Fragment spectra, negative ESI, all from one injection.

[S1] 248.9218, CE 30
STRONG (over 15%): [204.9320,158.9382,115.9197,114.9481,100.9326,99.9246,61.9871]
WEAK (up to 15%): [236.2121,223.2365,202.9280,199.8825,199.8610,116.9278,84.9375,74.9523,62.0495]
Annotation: Reads as inorganic or metal-containing ion. (p = 0.80). Elutes at 13.6 min.

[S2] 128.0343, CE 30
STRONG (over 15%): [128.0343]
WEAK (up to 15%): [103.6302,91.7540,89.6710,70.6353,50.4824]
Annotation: Ion formula probably C5H6NO3-. This scan alone may not settle the call. Elutes at 13.6 min.

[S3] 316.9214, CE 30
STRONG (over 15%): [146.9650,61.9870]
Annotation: Reads as salt cluster ion (N4O12Na3-). This scan alone may not settle the call. (p = 0.88). Elutes at 13.6 min.

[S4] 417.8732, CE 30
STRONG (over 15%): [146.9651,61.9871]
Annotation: Reads as salt cluster ion (N5O15Na3K-). (p = 0.74). Elutes at 13.6 min.

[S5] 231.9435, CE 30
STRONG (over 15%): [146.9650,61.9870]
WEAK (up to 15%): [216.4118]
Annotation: Reads as inorganic or metal-containing ion. (p = 0.80). Elutes at 13.6 min.

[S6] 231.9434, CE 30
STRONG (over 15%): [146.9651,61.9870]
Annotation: Reads as inorganic or metal-containing ion. (p = 0.80). Elutes at 13.7 min.

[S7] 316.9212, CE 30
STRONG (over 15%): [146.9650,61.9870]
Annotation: Reads as salt cluster ion (N4O12Na3-). This scan alone may not settle the call. (p = 0.90). Elutes at 13.8 min.

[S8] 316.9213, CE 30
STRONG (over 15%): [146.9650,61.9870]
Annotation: Reads as salt cluster ion (N4O12Na3-). This scan alone may not settle the call. (p = 0.91). Elutes at 14.0 min.

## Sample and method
Species: Arabidopsis thaliana
MS platform: Thermo Q Exactive HF hybrid Orbitrap
Preparation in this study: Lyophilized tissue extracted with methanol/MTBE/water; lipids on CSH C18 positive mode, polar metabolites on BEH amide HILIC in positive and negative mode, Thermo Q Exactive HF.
Material: plant tissue
Method: HILIC amide, negative mode
Data set: Arabidopsis Nit1 knockout metabolomics
